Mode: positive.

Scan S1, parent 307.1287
strong (>30%): 289.1173 307.1290 [C15H19N2O5+ precursor]
medium (5-30%): 145.1010 173.0961 [C12H13O+] 215.1046 243.1036 244.0969 [C14H14NO3+] 261.1206 262.1079 [C14H16NO4+] 289.1541
Which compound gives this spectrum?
Ion formula probably C15H19N2O5+. RT = 3.2 min

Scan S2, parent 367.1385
strong (>30%): 215.1069 [C14H15O2+] 243.1017 [C15H15O3+] 257.1178 [C16H17O3+] 285.1131 [C17H17O4+] 303.1255 321.1383 331.1214 349.1367
medium (5-30%): 303.0885 349.0970
What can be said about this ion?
Ion C18H23O8+, likely [M+H]+ of C18H22O8; structure open. RT = 3.2 min

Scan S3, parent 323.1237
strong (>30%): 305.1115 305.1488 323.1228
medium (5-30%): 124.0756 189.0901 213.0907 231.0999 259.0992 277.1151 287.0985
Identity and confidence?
The ion is C15H19N2O6+. This scan alone may not settle the call. RT = 3.1 min

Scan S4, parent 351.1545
strong (>30%): 333.1437 [C17H21N2O5+] 351.1559 [C17H23N2O6+ precursor]
medium (5-30%): 287.0944 287.1322 305.1058 305.1454 315.1307 319.1291 [C16H19N2O5+] 333.1053 334.1317
Best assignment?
Ion formula probably C17H23N2O6+. RT = 3.2 min

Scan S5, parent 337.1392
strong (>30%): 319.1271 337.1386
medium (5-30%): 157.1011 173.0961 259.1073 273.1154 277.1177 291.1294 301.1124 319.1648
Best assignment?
Ion formula probably C16H21N2O6+. RT = 3.3 min

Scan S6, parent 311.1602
strong (>30%): 311.1611 [C15H23N2O5+ precursor]
medium (5-30%): 124.0758 [C7H10NO+] 201.0908 [C13H13O2+] 205.0856 [C12H13O3+] 247.0942 265.1103 275.0966 293.1116 293.1488 [C15H21N2O4+] 294.1346 [C15H20NO5+]
What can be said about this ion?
Ion formula probably C15H23N2O5+. RT = 3.3 min

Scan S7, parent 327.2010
strong (>30%): 89.0597 [C4H9O2+] 133.0859 [C6H13O3+]
medium (5-30%): 177.1122 [C8H17O4+] 217.0862 263.0902 309.1424 310.1286 327.1996 [C14H31O8+ precursor]
weak (<5%): 189.0911 309.1000
What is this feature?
[M+H]+ of C14H30O8; probably heptaethylene glycol, OCCOCCOCCOCCOCCOCCOCCO or a near isomer. RT = 3.3 min.
Candidates for C14H30O8 [M+H]+, with the chance of each: heptaethylene glycol, OCCOCCOCCOCCOCCOCCOCCO, p=0.14; something else, p=0.86

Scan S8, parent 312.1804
strong (>30%): 312.1807 [C16H26NO5+ precursor]
medium (5-30%): 234.1487 [C14H20NO2+] 248.0916 250.1804 [C15H24NO2+] 266.1032 276.0876 276.1591 [C16H22NO3+] 294.0979 294.1347 294.1706 [C16H24NO4+]
Identity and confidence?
Ion formula probably C16H26NO5+. RT = 3.2 min

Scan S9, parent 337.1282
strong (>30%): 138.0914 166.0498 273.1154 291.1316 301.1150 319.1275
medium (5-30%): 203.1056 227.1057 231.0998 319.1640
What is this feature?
Ion formula probably C17H21O7+. May be an in-source fragment. RT = 3.1 min

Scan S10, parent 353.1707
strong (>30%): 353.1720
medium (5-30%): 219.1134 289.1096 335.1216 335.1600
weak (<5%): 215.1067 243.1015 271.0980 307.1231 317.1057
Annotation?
Ion formula probably C17H25N2O6+. This scan alone may not settle the call. RT = 3.1 min

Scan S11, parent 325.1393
strong (>30%): 131.0340 [C5H7O4+] 131.0703 [C6H11O3+] 250.1074 [C13H16NO4+] 307.1275 325.1393 [C15H21N2O6+ precursor]
medium (5-30%): 261.1147 262.1068 [C14H16NO4+] 279.1298 289.1122 308.1119 [C15H18NO6+]
What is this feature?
Ion formula probably C15H21N2O6+. RT = 3.2 min

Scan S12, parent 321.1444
strong (>30%): 321.1448 [C16H21N2O5+ precursor]
medium (5-30%): 257.1190 261.1222 275.1370 285.0857 289.1186 [C15H17N2O4+] 303.0958 303.1332 [C16H19N2O4+] 303.1693
weak (<5%): 229.1210
Identity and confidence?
Ion C16H21N2O5+, likely [M+H]+ of C16H20N2O5; structure open. RT = 3.2 min.
Candidates for C16H20N2O5 [M+H]+, with the chance of each: CC1CCC2C(OC(=O)C23CCN=N3)C(C)(O)C12C=CC(=O)O2, p=0.09; CC1CCC2C(OC(=O)C23CCN=N3)C2(C)OC(=O)C=CC12O, p=0.08; something else, p=0.83

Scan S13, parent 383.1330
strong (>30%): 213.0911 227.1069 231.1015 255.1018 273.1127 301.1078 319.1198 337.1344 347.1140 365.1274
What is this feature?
No formula scored well. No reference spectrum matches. RT = 3.2 min

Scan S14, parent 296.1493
strong (>30%): 250.1442 [C14H20NO3+] 296.1503 [C15H22NO5+ precursor]
medium (5-30%): 149.0962 [C10H13O+] 165.0911 [C10H13O2+] 191.1067 [C12H15O2+] 192.1017 [C11H14NO2+] 208.1335 [C12H18NO2+] 238.1074 [C12H16NO4+] 251.1475 278.1031
Best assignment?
Ion C15H22NO5+, likely [M+H]+ of C15H21NO5; structure open. RT = 3.2 min

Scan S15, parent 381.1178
strong (>30%): 271.0967 [C16H15O4+] 289.1087 299.0924 [C17H15O5+] 299.1293 317.1046 335.1150 345.1006 345.1382 363.1140 363.1537
Annotation?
Ion formula probably C18H21O9+. RT = 3.1 min

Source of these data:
Source given for the study: environmental samples
MS platform: Q Exactive
Run details: extract: solid phase extraction (PPL), methanol; setting: Surface; material: dissolved organic matter from seawater (PPL extract); latitude and longitude as deposited: 18.50 N, 108.50 W; method: C18 reverse phase, Q Exactive, positive ESI
Project: Lab ETNP 2017 and 2018
